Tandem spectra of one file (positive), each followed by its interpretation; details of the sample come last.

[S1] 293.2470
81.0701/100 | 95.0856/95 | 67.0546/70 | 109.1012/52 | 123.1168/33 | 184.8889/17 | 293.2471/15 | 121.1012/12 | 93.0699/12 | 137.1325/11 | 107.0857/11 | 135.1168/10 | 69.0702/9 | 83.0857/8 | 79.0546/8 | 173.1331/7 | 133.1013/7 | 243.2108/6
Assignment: A weak lead: FA 18:3 methyl ester, C19H32O2, [M+H]+. It comes off at 8.5 min.
Peaks: 67.0546 C5H7+ | 69.0702 C5H9+ | 79.0546 C6H7+ | 81.0701 C6H9+ | 83.0857 C6H11+ | 93.0699 C7H9+ | 95.0856 C7H11+ (C12H22O2 lost) | 107.0857 C8H11+ (C11H22O2 lost) | 109.1012 C8H13+ (C11H20O2 lost) | 121.1012 C9H13+ (C10H20O2 lost) | 123.1168 C9H15+ (C10H18O2 lost) | 133.1013 C10H13+ (C9H20O2 lost) | 135.1168 C10H15+ (C9H18O2 lost) | 137.1325 C10H17+ (C9H16O2 lost) | 243.2108 C18H27+ (CH6O2 lost) | 293.2471 C19H33O2+ precursor

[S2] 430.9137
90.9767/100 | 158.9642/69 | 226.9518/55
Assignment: Likely salt cluster ion: C6H6O12Na7+. It comes off at 8.6 min.

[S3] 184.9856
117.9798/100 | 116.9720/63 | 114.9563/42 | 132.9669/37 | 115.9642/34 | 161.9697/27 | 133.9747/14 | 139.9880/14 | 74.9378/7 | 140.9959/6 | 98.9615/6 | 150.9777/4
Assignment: Reads as inorganic or metal-containing ion. It comes off at 8.4 min.

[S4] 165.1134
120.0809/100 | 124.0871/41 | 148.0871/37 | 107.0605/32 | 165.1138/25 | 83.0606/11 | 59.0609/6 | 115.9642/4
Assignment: Ion formula C8H13N4+; adduct and structure open. It comes off at 8.5 min.
Peaks: 59.0609 C2H7N2+ (C6H6N2 lost) | 83.0606 C4H7N2+ (C4H6N2 lost) | 107.0605 C6H7N2+ (C2H6N2 lost) | 124.0871 C6H10N3+ (C2H3N lost) | 148.0871 C8H10N3+ (NH3 lost) | 165.1138 C8H13N4+ precursor

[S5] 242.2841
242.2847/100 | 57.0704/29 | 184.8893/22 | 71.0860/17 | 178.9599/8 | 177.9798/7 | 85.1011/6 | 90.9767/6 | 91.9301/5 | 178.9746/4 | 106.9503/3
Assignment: Ion formula C16H36N+; adduct and structure open. This scan alone may not settle the call. It comes off at 8.4 min.

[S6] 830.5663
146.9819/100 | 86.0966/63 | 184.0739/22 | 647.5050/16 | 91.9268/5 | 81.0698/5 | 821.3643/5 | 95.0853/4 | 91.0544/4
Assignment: C46H82NNaO8P+; most likely C46H82NO8P as [M+Na]+. No structure assigned. Likely class: Glycerophospholipids. It comes off at 8.6 min.
Peaks: 81.0698 C6H9+ | 86.0966 C5H12N+ | 91.0544 C7H7+ | 95.0853 C7H11+ | 146.9819 C2H5NaO4P+ | 647.5050 C43H67O4+ (C3H15NNaO4P lost)

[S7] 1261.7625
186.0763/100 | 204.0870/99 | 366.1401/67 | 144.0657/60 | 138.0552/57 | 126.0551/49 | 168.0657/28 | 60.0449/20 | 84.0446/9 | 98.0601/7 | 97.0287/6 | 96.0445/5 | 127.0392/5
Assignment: By mass alone: 168.0657 C8H10NO3+, 144.0657 C6H10NO3+, 138.0552 C7H8NO2+, 126.0551 C6H8NO2+, 98.0601 C5H8NO+, 97.0287 C5H5O2+, 96.0445 C5H6NO+, 84.0446 C4H6NO+, 60.0449 C2H6NO+. It comes off at 8.3 min.

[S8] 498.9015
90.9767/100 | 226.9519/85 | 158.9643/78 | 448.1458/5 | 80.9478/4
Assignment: Likely salt cluster ion: C7H3O10F6Na6+. It comes off at 8.4 min.

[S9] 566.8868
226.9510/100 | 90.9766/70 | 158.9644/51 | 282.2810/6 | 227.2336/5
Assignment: Reads as inorganic or metal-containing ion. It comes off at 8.6 min.

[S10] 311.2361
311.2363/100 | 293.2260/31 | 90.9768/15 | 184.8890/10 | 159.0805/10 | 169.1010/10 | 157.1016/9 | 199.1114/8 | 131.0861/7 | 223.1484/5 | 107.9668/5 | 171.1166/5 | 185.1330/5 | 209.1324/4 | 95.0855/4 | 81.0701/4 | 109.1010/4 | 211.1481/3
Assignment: Tentative composition C22H31O+. This scan alone may not settle the call. It comes off at 8.6 min.
Peaks: 81.0701 C6H9+ | 95.0855 C7H11+ | 109.1010 C8H13+ | 131.0861 C10H11+ (C12H20O lost) | 157.1016 C12H13+ (C10H18O lost) | 159.0805 C11H11O+ (C11H20 lost) | 169.1010 C13H13+ (C9H18O lost) | 171.1166 C13H15+ (C9H16O lost) | 185.1330 C14H17+ (C8H14O lost) | 199.1114 C14H15O+ (C8H16 lost) | 209.1324 C16H17+ (C6H14O lost) | 211.1481 C16H19+ (C6H12O lost) | 223.1484 C17H19+ (C5H12O lost) | 293.2260 C22H29+ (H2O lost) | 311.2363 C22H31O+ precursor

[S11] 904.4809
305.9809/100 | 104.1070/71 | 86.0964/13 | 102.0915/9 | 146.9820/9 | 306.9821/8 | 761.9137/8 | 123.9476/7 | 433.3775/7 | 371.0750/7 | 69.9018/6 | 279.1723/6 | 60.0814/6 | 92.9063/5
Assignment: By mass alone: 104.1070 C5H14NO+, 102.0915 C5H12NO+, 86.0964 C5H12N+, 60.0814 C3H10N+. Possible markers: 104.1070 (choline). It comes off at 8.5 min.

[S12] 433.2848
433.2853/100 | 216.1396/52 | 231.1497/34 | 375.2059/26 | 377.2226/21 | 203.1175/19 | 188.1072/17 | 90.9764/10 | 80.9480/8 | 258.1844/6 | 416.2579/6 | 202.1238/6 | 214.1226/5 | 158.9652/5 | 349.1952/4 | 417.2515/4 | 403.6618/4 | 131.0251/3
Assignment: Ion formula C28H37N2O2+; adduct and structure open. Likely class: Quinolines and derivatives. It comes off at 8.6 min.
Peaks: 188.1072 C12H14NO+ | 203.1175 C12H15N2O+ | 214.1226 C14H16NO+ | 231.1497 C14H19N2O+ | 258.1844 C17H24NO+ (C11H13NO lost) | 375.2059 C24H27N2O2+ (C4H10 lost) | 377.2226 C24H29N2O2+ (C4H8 lost) | 416.2579 C28H34NO2+ (NH3 lost) | 433.2853 C28H37N2O2+ precursor

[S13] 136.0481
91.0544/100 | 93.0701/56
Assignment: Tentative composition C4H7N3NaO+. Another ion of the same compound would help confirm this. It comes off at 8.3 min.

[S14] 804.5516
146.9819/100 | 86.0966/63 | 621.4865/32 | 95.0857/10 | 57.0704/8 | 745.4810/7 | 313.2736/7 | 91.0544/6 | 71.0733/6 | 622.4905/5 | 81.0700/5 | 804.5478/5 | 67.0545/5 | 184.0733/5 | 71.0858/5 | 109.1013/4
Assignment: A weak lead: PC 36:4, C44H80NO8P, [M+Na]+. It comes off at 8.4 min.
Peaks: 57.0704 C4H9+ | 67.0545 C5H7+ | 71.0858 C5H11+ | 81.0700 C6H9+ | 86.0966 C5H12N+ | 91.0544 C7H7+ | 95.0857 C7H11+ | 109.1013 C8H13+ | 146.9819 C2H5NaO4P+ | 313.2736 C19H37O3+ | 745.4810 C41H71NaO8P+ (C3H9N lost) | 804.5478 C44H80NNaO8P+ precursor

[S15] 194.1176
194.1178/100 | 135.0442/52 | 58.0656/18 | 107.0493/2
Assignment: [M]+ of C11H16NO2; best candidate, uncertain: (4-carboxyphenyl)methyl-trimethylazanium, C[N+](C)(C)Cc1ccc(C(=O)O)cc1. It comes off at 8.5 min.
Possible structures for C11H16NO2 [M]+ (probability): 0.58 (4-carboxyphenyl)methyl-trimethylazanium, C[N+](C)(C)Cc1ccc(C(=O)O)cc1 | 0.06 (3-carboxyphenyl)methyl-trimethylazanium, C[N+](C)(C)Cc1cccc(C(=O)O)c1 | 0.36 other
Peaks: 58.0656 C3H8N+ (C8H8O2 lost) | 107.0493 C7H7O+ (C4H9NO lost) | 135.0442 C8H7O2+ (C3H9N lost) | 194.1178 C11H16NO2+ precursor

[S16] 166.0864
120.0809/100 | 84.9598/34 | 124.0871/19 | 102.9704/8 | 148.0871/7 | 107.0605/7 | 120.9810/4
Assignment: Likely Phenylalanine, NC(Cc1ccccc1)C(=O)O (C9H11NO2, [M+H]+). Likely class: Carboxylic acids and derivatives. It comes off at 8.3 min.
Possible structures for C9H11NO2 [M+H]+ (probability): 0.87 Phenylalanine, NC(Cc1ccccc1)C(=O)O | 0.13 other
Peaks: 120.0809 C8H10N+ phenylalanine immonium

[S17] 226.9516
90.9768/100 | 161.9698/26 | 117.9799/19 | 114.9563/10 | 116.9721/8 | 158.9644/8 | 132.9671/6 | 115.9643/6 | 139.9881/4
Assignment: Reads as inorganic or metal-containing ion. It comes off at 8.5 min.

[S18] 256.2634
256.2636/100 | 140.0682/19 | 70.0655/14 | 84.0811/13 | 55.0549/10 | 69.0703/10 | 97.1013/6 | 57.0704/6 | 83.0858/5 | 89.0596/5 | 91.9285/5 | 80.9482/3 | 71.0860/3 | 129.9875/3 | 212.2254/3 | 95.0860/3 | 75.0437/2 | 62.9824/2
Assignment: Ion formula C16H34NO+; adduct and structure open. It comes off at 8.4 min.
Peaks: 55.0549 C4H7+ | 57.0704 C4H9+ (C12H25NO lost) | 69.0703 C5H9+ (C11H25NO lost) | 70.0655 C4H8N+ (C12H26O lost) | 71.0860 C5H11+ (C11H23NO lost) | 83.0858 C6H11+ (C10H23NO lost) | 84.0811 C5H10N+ (C11H24O lost) | 95.0860 C7H11+ (C9H23NO lost) | 97.1013 C7H13+ (C9H21NO lost) | 256.2636 C16H34NO+ precursor

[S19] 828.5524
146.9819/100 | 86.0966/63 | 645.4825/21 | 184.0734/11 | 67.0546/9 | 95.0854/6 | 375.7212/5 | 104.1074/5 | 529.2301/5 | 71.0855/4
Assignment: Likely the lipid PC 38:6 (C46H80NO8P, [M+Na]+). It comes off at 8.6 min.
Peaks: 67.0546 C5H7+ | 71.0855 C5H11+ | 86.0966 C5H12N+ | 95.0854 C7H11+ | 104.1074 C5H14NO+ | 146.9819 C2H5NaO4P+

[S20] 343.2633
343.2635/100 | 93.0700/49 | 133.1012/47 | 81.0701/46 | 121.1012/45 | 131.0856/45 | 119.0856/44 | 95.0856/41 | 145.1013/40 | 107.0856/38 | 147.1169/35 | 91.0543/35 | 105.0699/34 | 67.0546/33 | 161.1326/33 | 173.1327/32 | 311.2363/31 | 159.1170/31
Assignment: A weak lead: FA 22:6 methyl ester, C23H34O2, [M+H]+. It comes off at 8.6 min.
Peaks: 67.0546 C5H7+ | 81.0701 C6H9+ | 91.0543 C7H7+ | 93.0700 C7H9+ | 95.0856 C7H11+ | 105.0699 C8H9+ | 107.0856 C8H11+ | 119.0856 C9H11+ | 121.1012 C9H13+ | 131.0856 C10H11+ | 133.1012 C10H13+ | 145.1013 C11H13+ (C12H22O2 lost) | 147.1169 C11H15+ (C12H20O2 lost) | 159.1170 C12H15+ (C11H20O2 lost) | 161.1326 C12H17+ (C11H18O2 lost) | 173.1327 C13H17+ (C10H18O2 lost) | 311.2363 C22H31O+ (CH4O lost) | 343.2635 C23H35O2+ precursor

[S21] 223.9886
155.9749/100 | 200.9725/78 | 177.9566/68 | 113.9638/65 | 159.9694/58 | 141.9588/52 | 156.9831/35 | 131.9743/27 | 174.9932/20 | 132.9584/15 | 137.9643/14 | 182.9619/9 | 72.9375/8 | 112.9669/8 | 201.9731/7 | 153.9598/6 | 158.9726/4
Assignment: Reads as inorganic or metal-containing ion. It comes off at 8.4 min.

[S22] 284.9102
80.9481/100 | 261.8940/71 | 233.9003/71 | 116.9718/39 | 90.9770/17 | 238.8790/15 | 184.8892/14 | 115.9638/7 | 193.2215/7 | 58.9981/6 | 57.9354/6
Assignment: Reads as inorganic or metal-containing ion. It comes off at 8.4 min.

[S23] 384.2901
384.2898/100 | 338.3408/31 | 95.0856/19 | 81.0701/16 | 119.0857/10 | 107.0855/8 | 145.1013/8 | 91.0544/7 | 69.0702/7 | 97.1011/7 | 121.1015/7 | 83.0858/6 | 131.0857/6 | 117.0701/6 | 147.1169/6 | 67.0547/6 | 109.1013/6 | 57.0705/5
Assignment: Tentative composition C25H38NO2+. Another ion of the same compound would help confirm this. It comes off at 8.6 min.
Peaks: 57.0705 C4H9+ | 67.0547 C5H7+ | 69.0702 C5H9+ | 81.0701 C6H9+ | 83.0858 C6H11+ | 91.0544 C7H7+ | 95.0856 C7H11+ | 97.1011 C7H13+ | 107.0855 C8H11+ | 109.1013 C8H13+ | 117.0701 C9H9+ | 119.0857 C9H11+ | 121.1015 C9H13+ | 131.0857 C10H11+ | 145.1013 C11H13+ | 147.1169 C11H15+ | 384.2898 C25H38NO2+ precursor

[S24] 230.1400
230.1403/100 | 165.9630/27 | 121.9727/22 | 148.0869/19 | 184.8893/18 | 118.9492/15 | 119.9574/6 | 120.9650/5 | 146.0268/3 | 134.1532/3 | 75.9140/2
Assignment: Tentative composition C12H16N5+. Another ion of the same compound would help confirm this. It comes off at 8.5 min.

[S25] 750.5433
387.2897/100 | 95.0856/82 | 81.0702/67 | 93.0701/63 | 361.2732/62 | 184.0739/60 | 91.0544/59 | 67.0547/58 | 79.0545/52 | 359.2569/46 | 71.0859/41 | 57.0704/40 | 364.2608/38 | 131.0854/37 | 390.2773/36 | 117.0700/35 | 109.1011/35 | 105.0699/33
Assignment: Tentative composition C43H77NO7P+. This scan alone may not settle the call. It comes off at 8.5 min.
Peaks: 57.0704 C4H9+ | 67.0547 C5H7+ | 71.0859 C5H11+ | 79.0545 C6H7+ | 81.0702 C6H9+ | 91.0544 C7H7+ | 93.0701 C7H9+ | 95.0856 C7H11+ | 105.0699 C8H9+ | 109.1011 C8H13+ | 117.0700 C9H9+ | 131.0854 C10H11+ | 184.0739 C5H15NO4P+ | 359.2569 C23H35O3+ | 361.2732 C23H37O3+ | 364.2608 C18H39NO4P+ | 387.2897 C25H39O3+ | 390.2773 C20H41NO4P+
